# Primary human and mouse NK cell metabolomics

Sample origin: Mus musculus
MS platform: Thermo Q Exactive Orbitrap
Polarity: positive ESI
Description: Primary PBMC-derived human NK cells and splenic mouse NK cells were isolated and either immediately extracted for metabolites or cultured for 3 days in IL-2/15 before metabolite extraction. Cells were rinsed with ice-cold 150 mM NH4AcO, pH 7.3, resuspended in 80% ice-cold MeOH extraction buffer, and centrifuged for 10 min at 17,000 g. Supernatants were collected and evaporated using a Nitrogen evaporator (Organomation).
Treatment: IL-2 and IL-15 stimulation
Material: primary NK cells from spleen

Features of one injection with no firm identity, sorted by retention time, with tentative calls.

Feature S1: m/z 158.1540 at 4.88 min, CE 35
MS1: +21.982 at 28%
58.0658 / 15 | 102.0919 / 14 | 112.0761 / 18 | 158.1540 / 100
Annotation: Neutral losses: C4H8 to 102.0919. Fragment formulas: 102.0919 C5H12NO+, 58.0658 C3H8N+. C9H20NO+; most likely C9H19NO as [M+H]+. No structure assigned.
Candidates for C9H19NO [M+H]+, with the chance of each: 2,2,6,6-Tetramethyl-4-piperidinol, CC1(C)CC(O)CC(C)(C)N1: 0.11; 4-(tert-butylamino)pentan-2-one, CC(=O)CC(C)NC(C)(C)C: 0.05; other: 0.84

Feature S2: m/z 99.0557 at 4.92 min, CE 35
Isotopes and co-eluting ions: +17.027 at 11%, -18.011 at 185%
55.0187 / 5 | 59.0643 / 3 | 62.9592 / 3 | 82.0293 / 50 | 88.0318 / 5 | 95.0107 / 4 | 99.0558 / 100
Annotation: Neutral losses: NH3 to 82.0293. Main product ions: 82.0293 C4H4NO+, 55.0187 C3H3O+. C4H7N2O+; most likely C4H6N2O as [M+H]+. No structure assigned.

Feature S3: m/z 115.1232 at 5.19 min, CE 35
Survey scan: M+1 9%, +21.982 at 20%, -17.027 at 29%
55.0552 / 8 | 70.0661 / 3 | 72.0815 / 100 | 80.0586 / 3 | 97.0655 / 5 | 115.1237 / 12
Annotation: Assigned ions: 72.0815 C4H10N+, 55.0552 C4H7+. C6H15N2+; most likely C6H14N2 as [M+H]+. No structure assigned.

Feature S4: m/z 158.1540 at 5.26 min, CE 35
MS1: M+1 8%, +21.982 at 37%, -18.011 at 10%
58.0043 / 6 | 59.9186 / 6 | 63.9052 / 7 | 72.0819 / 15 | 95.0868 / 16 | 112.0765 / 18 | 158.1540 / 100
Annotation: Peaks explained: 95.0868 C7H11+, 72.0819 C4H10N+. Best ion formula, uncertain: C9H20NO+.

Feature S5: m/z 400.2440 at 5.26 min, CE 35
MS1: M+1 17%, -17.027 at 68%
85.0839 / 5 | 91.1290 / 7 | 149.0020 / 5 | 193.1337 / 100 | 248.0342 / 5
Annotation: Tentative formulas, best first: C17H39NO7P+ (63% of fragment height).

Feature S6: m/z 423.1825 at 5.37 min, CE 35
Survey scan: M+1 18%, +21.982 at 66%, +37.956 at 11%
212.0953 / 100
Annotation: Best ion formula, uncertain: C14H35N2O8S2+. Another ion of the same compound would help confirm this.

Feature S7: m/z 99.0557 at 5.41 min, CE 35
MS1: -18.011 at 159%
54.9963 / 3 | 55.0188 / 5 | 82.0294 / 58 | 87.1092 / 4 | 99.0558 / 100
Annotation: Neutral losses: NH3 to 82.0294. Fragments: 82.0294 C4H4NO+, 55.0188 C3H3O+. C4H7N2O+; most likely C4H6N2O as [M+H]+. No structure assigned.
Candidates for C4H6N2O [M+H]+, with the chance of each: 3-methyl-1,2-oxazol-5-amine, Cc1cc(N)on1: 0.08; 2-oxocyclopropane-1-carboximidamide, N=C(N)C1CC1=O: 0.03; other: 0.89

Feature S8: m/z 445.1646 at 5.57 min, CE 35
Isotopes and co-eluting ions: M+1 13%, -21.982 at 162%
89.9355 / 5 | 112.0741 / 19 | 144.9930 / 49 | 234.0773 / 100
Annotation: Best ion formula, uncertain: C14H34N2NaO8S2+.

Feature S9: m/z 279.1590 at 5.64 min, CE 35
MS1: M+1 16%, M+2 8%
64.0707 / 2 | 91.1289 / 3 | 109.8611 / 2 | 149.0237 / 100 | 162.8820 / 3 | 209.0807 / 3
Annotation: C16H23O4+; most likely C16H22O4 as [M+H]+. No structure assigned.
Candidates for C16H22O4 [M+H]+, with the chance of each: Dibutyl phthalate, CCCCOC(=O)c1ccccc1C(=O)OCCCC: 0.30; Diisobutyl phthalate, CC(C)COC(=O)c1ccccc1C(=O)OCC(C)C: 0.06; Octyl hydrogen phthalate, CCCCCCCCOC(=O)c1ccccc1C(=O)O: 0.04; other: 0.60

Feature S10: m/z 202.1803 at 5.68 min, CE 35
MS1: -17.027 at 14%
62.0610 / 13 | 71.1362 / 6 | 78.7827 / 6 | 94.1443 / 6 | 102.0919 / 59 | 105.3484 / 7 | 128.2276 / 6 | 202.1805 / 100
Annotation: [M+H]+ of C11H23NO2; probably 4-Hydroxy-1-(2-hydroxyethyl)-2,2,6,6-tetramethylpiperidine, CC1(C)CC(O)CC(C)(C)N1CCO or a near isomer.
Candidates for C11H23NO2 [M+H]+, with the chance of each: 4-Hydroxy-1-(2-hydroxyethyl)-2,2,6,6-tetramethylpiperidine, CC1(C)CC(O)CC(C)(C)N1CCO: 0.35; other: 0.65

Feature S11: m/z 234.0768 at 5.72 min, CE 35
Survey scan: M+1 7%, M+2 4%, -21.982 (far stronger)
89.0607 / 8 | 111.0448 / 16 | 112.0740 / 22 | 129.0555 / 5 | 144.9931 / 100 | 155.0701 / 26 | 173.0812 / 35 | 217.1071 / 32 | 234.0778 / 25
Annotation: Peaks explained: 173.0812 C6H14NaO4+, 155.0701 C6H12NaO3+, 144.9931 C3H6NaO3S+, 112.0740 C4H11NNaO+. C7H17NNaO4S+; most likely C7H17NO4S as [M+Na]+. No structure assigned.
Candidates for C7H17NO4S [M+Na]+, with the chance of each: C[N+](C)(CCO)CCCS(=O)(=O)[O-]: 0.35; other: 0.65

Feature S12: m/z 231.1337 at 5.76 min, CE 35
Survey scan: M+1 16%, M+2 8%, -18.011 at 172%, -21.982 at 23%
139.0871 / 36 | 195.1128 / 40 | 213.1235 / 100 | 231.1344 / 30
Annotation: Neutral losses: H2O to 213.1235, 2 H2O to 195.1128. Peaks explained: 213.1235 C10H17N2O3+, 195.1128 C10H15N2O2+. Best ion formula, uncertain: C10H19N2O4+.

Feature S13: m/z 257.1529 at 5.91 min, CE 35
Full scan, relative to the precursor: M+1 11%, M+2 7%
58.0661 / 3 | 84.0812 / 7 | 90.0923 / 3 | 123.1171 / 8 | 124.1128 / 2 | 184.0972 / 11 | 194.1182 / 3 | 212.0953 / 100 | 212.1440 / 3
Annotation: Neutral losses: C2H7N to 212.0953. Fragments with one fitting formula: 84.0812 C5H10N+.

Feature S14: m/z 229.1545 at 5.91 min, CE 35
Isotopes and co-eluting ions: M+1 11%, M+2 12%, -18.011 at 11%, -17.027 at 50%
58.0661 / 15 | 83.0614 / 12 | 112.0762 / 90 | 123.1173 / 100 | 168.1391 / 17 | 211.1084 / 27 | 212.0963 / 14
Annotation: [M+H]+ of C11H20N2O3; best candidate, uncertain: CC1(C)CC(NC(=O)C(=O)O)CC(C)(C)N1.
Candidates for C11H20N2O3 [M+H]+, with the chance of each: CC1(C)CC(NC(=O)C(=O)O)CC(C)(C)N1: 0.52; other: 0.48

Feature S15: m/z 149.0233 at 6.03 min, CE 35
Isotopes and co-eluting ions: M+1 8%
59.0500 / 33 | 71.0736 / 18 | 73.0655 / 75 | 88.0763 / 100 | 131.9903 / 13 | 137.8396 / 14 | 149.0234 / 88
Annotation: Ion formula C8H5O3+; adduct and structure open. May be an in-source fragment. Some main peaks are unassigned, so the spectrum may be mixed.

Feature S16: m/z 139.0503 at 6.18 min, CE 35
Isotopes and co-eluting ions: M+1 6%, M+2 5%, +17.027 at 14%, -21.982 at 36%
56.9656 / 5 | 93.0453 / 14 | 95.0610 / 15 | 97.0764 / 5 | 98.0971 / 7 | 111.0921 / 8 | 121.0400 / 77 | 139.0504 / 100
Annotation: Neutral losses: H2O to 121.0400, CO2 to 95.0610, CH2O2 to 93.0453. Fragments: 121.0400 C6H5N2O+, 95.0610 C5H7N2+, 93.0453 C5H5N2+. [M+H]+ of C6H6N2O2; probably Urocanic acid, O=C(O)C=Cc1cnc[nH]1 or a near isomer. Class: Azoles.
Candidates for C6H6N2O2 [M+H]+, with the chance of each: Urocanic acid, O=C(O)C=Cc1cnc[nH]1: 0.40; other: 0.60

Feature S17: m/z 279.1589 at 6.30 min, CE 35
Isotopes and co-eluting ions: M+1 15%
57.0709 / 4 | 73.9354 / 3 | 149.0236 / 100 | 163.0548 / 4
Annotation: Peaks explained: 163.0548 C13H7+, 149.0236 C8H5O3+, 57.0709 C4H9+. Tentatively Diisobutyl phthalate, CC(C)COC(=O)c1ccccc1C(=O)OCC(C)C or a related isomer (C16H22O4, [M+H]+).
Candidates for C16H22O4 [M+H]+, with the chance of each: Dibutyl phthalate, CCCCOC(=O)c1ccccc1C(=O)OCCCC: 0.30; Diisobutyl phthalate, CC(C)COC(=O)c1ccccc1C(=O)OCC(C)C: 0.15; MEHP, CCCCC(CC)COC(=O)c1ccccc1C(=O)O: 0.06; Octyl hydrogen phthalate, CCCCCCCCOC(=O)c1ccccc1C(=O)O: 0.03; other: 0.46

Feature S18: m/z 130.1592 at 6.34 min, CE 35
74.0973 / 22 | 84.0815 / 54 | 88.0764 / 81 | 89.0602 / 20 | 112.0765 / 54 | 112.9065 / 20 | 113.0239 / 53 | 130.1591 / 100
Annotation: Ion formula C8H20N+; adduct and structure open. Some main peaks are unassigned, so the spectrum may be mixed. The spectrum may be mixed.

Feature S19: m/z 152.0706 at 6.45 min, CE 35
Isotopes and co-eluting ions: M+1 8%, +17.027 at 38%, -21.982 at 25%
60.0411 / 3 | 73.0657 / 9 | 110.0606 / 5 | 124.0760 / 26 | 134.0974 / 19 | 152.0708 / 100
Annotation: Neutral losses: CO to 124.0760, C2H2O to 110.0606. Main product ions: 124.0760 C7H10NO+, 110.0606 C6H8NO+. Ion formula C8H10NO2+; adduct and structure open.

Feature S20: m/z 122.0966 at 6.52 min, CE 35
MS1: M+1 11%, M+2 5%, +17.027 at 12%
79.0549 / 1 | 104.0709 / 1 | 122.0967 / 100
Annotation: Ion formula C8H12N+; adduct and structure open. A better scan would help confirm this.

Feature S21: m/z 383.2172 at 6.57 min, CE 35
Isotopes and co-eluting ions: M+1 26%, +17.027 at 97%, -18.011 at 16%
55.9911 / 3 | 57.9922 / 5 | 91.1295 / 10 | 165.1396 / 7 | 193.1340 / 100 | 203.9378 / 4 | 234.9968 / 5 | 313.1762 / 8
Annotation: Tentative formulas, best first: C19H31N2O6+ (72% of fragment height).

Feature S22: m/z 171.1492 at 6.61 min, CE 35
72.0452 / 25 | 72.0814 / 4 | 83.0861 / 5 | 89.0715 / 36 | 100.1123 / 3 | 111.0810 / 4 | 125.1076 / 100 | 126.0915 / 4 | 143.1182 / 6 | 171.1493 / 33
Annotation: Neutral losses: C2H6O to 125.1076. Fragment formulas: 143.1182 C7H15N2O+, 125.1076 C7H13N2+, 89.0715 C3H9N2O+, 72.0452 C3H6NO+. C9H19N2O+; most likely C9H18N2O as [M+H]+. No structure assigned. The spectrum may be mixed.

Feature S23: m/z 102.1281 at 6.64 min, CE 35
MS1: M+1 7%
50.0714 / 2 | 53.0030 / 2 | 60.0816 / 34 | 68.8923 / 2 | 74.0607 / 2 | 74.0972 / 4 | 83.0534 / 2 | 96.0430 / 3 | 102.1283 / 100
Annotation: Neutral losses: C2H4 to 74.0972, C3H6 to 60.0816. Best ion formula, uncertain: C6H16N+. This spectrum alone may not be enough to confirm it.

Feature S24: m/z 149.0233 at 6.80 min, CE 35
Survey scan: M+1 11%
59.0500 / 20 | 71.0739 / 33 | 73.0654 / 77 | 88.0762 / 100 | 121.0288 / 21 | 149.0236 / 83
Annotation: Neutral losses: CO to 121.0288. Ion formula C8H5O3+; adduct and structure open. May be an in-source fragment. Some main peaks are unassigned, so the spectrum may be mixed.

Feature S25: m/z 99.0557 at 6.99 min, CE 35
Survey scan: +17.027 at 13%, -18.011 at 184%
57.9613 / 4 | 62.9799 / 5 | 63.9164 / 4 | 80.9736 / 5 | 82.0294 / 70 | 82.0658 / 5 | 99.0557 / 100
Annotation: Neutral losses: NH3 to 82.0294. C4H7N2O+; most likely C4H6N2O as [M+H]+. No structure assigned.

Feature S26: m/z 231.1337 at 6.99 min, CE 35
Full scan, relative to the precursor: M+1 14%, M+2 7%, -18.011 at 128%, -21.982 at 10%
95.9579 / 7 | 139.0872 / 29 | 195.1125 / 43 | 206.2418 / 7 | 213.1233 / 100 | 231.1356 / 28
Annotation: Neutral losses: H2O to 213.1233, 2 H2O to 195.1125. Fragments: 213.1233 C10H17N2O3+, 195.1125 C10H15N2O2+. Best ion formula, uncertain: C10H19N2O4+.

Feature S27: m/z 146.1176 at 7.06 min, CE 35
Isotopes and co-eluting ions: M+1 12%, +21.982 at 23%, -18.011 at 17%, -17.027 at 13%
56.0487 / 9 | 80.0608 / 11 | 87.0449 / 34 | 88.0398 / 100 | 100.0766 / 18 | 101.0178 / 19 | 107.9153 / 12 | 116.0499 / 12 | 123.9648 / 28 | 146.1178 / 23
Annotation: Neutral losses: C2H6O to 100.0766, C3H9N to 87.0449. Fragments: 100.0766 C5H10NO+, 88.0398 C3H6NO2+, 87.0449 C4H7O2+, 56.0487 C3H6N+. Best ion formula, uncertain: C7H16NO2+.

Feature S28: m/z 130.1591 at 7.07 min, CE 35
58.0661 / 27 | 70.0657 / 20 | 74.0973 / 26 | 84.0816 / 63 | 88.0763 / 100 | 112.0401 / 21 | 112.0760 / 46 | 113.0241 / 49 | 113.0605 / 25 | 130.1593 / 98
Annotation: Peaks explained: 74.0973 C4H12N+, 58.0661 C3H8N+. Ion formula C8H20N+; adduct and structure open. Some main peaks are unassigned, so the spectrum may be mixed. The spectrum may be mixed.

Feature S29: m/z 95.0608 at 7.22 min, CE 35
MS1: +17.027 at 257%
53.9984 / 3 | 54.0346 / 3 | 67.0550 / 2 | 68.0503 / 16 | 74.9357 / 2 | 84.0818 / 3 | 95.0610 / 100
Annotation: Neutral losses: HCN to 68.0503. Main product ions: 68.0503 C4H6N+, 54.0346 C3H4N+. C5H7N2+; most likely C5H6N2 as [M+H]+. No structure assigned.
Candidates for C5H6N2 [M+H]+, with the chance of each: Glutaronitrile, N#CCCCC#N: 0.07; 2-methylpyrazine, Cc1cnccn1: 0.07; other: 0.86

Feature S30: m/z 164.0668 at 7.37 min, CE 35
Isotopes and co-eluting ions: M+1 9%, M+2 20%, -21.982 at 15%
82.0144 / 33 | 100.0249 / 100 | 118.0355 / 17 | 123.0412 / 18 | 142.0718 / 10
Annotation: Probably not a sample metabolite as such: magnesium adduct ion, MgC6H10N3O+.

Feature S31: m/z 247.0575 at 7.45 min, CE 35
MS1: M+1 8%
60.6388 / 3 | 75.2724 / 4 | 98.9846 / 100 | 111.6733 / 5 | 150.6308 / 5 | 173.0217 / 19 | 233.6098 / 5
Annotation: Main product ions: 173.0217 C3H10O6P+, 98.9846 H4O4P+. Likely glycero-3-phospho-(1'-glycerol), O=P(O)(OCC(O)CO)OCC(O)CO (C6H15O8P, [M+H]+).
Candidates for C6H15O8P [M+H]+, with the chance of each: glycero-3-phospho-(1'-glycerol), O=P(O)(OCC(O)CO)OCC(O)CO: 0.72; O=P(O)(OCC(O)CO)OC(CO)CO: 0.04; other: 0.24

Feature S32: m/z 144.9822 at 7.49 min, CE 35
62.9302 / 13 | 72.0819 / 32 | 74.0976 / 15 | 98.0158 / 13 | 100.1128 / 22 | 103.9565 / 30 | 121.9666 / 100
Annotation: No confident match or formula.

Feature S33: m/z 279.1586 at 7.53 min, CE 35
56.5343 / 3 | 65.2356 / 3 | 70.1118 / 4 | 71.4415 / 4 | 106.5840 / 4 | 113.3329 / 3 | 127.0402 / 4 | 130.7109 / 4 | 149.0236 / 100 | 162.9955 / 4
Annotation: C16H23O4+; most likely C16H22O4 as [M+H]+. No structure assigned. Class: Benzene and substituted derivatives.
Candidates for C16H22O4 [M+H]+, with the chance of each: Dibutyl phthalate, CCCCOC(=O)c1ccccc1C(=O)OCCCC: 0.30; Diisobutyl phthalate, CC(C)COC(=O)c1ccccc1C(=O)OCC(C)C: 0.06; Octyl hydrogen phthalate, CCCCCCCCOC(=O)c1ccccc1C(=O)O: 0.05; other: 0.59

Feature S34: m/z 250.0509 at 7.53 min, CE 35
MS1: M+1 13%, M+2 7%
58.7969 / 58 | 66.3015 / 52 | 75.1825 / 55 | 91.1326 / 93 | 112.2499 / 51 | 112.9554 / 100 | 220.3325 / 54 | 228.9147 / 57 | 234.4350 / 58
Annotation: Ion formula C7H17KNO4S+; adduct and structure open. Another ion of the same compound would help confirm this. Some main peaks are unassigned, so the spectrum may be mixed.
